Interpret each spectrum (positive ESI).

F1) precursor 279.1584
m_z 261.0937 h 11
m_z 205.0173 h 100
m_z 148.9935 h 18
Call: Tentative composition C16H23O4+. This scan alone may not settle the call. Much of the strong signal is not assigned to this ion. Retention time: 99 s.

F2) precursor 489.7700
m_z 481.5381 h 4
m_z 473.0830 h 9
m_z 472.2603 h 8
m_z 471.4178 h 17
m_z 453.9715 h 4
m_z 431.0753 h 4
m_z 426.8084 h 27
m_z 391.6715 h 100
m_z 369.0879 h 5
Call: Likely inorganic or metal-containing ion. This scan alone may not settle the call. Retention time: 21 s.

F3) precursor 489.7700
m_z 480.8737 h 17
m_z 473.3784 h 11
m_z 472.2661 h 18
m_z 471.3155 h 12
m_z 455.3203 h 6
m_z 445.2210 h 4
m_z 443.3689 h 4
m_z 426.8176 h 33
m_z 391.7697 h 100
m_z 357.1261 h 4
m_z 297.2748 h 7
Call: Likely inorganic or metal-containing ion. This scan alone may not settle the call. Retention time: 78 s.

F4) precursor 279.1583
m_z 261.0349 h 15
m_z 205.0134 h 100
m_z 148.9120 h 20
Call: The ion is C16H23O4+. This scan alone may not settle the call. Much of the strong signal is not assigned to this ion. Retention time: 42 s.

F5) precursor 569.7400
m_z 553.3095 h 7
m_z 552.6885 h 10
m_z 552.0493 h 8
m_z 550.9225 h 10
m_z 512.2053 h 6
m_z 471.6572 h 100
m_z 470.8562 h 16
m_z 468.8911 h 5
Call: Likely inorganic or metal-containing ion. This scan alone may not settle the call. Retention time: 50 s.

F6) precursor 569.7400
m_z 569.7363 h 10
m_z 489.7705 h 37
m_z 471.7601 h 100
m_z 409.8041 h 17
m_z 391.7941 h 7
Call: Likely inorganic or metal-containing ion. Retention time: 4 s.

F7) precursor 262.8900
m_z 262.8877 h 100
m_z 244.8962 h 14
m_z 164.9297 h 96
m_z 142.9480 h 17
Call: Likely inorganic or metal-containing ion. Retention time: 101 s.

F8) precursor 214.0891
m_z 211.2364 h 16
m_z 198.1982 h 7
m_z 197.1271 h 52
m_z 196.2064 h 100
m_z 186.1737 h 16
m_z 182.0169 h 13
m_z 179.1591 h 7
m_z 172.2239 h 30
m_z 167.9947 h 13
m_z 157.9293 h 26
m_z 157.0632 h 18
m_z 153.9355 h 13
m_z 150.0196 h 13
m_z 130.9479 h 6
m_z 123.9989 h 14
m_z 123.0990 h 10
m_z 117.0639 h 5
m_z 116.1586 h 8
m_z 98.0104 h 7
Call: Tentative composition C10H16NO2S+. This scan alone may not settle the call. Much of the strong signal is not assigned to this ion. Retention time: 56 s.

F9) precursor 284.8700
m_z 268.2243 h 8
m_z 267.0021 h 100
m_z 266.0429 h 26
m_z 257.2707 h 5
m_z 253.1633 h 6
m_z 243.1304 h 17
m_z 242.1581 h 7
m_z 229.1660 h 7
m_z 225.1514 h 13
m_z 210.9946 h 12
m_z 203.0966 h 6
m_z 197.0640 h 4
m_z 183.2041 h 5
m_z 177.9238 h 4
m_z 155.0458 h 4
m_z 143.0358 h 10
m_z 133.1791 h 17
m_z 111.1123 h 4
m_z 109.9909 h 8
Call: Likely inorganic or metal-containing ion. This scan alone may not settle the call. Retention time: 91 s.

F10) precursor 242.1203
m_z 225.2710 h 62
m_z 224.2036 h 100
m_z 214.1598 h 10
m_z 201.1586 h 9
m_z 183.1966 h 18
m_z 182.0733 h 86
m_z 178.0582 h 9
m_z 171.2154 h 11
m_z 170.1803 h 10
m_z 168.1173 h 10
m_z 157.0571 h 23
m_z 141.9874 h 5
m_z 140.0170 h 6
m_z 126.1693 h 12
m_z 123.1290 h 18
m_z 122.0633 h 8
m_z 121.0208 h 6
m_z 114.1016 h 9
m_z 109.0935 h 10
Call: Tentative composition C12H20NO2S+. This scan alone may not settle the call. Much of the strong signal is not assigned to this ion. Retention time: 71 s.

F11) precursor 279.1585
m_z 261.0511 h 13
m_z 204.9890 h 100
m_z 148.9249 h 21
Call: Tentative composition C16H23O4+. This scan alone may not settle the call. Much of the strong signal is not assigned to this ion. Retention time: 76 s.

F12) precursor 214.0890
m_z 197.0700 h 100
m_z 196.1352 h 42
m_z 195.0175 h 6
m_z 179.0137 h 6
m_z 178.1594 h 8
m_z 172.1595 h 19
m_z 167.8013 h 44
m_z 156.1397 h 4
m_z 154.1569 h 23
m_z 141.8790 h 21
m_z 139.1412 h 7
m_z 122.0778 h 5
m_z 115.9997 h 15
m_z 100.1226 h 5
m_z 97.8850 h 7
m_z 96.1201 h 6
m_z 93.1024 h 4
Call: Tentative composition C10H16NO2S+. This scan alone may not settle the call. Much of the strong signal is not assigned to this ion. Retention time: 11 s.

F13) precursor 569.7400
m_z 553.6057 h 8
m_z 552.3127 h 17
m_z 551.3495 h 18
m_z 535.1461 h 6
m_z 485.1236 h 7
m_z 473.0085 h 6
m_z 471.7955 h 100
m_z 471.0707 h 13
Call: Likely inorganic or metal-containing ion. This scan alone may not settle the call. Retention time: 73 s.

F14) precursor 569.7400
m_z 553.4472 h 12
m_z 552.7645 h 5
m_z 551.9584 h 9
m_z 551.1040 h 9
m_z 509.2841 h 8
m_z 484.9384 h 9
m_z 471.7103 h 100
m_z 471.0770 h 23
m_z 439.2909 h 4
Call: Likely inorganic or metal-containing ion. This scan alone may not settle the call. Retention time: 97 s.

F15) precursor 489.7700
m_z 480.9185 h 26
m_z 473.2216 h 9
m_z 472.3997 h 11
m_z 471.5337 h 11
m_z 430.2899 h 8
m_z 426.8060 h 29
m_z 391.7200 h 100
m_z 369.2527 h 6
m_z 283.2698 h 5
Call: Likely inorganic or metal-containing ion. This scan alone may not settle the call. Retention time: 55 s.

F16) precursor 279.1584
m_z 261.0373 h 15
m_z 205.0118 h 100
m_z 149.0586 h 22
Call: Tentative composition C16H23O4+. This scan alone may not settle the call. Much of the strong signal is not assigned to this ion. Retention time: 9 s.

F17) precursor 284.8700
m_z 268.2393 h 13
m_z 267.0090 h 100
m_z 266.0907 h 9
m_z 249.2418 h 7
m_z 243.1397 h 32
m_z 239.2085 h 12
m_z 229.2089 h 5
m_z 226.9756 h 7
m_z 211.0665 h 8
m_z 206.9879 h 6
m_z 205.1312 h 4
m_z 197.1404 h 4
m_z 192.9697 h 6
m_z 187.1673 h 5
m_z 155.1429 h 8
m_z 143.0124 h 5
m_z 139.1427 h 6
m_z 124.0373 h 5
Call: Likely inorganic or metal-containing ion. This scan alone may not settle the call. Retention time: 68 s.

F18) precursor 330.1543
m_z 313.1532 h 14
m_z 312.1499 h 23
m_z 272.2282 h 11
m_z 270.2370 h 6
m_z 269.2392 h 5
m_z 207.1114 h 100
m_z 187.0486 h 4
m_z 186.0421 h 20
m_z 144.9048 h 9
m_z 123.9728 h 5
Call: Tentative composition C16H20N5O3+. Retention time: 77 s.
Assigned peaks: 313.1532 C16H19N5O2+•; 186.0421 C10H6N2O2+•
Candidates for C16H19N5O3 [M+H]+, with the chance of each: 0.23 O=C(NC1CCN2C(=O)C3CCCN3C(=O)C2C1)c1cnccn1; 0.77 none of these

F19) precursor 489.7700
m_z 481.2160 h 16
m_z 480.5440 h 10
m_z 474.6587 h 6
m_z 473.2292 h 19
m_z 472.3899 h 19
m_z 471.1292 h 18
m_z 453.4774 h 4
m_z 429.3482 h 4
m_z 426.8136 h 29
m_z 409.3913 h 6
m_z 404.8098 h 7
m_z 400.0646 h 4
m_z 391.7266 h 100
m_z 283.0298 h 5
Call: Likely inorganic or metal-containing ion. This scan alone may not settle the call. Retention time: 113 s.

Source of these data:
Organism or sample type: Homo sapiens
Acquired on: LTQ Velos ETD
Run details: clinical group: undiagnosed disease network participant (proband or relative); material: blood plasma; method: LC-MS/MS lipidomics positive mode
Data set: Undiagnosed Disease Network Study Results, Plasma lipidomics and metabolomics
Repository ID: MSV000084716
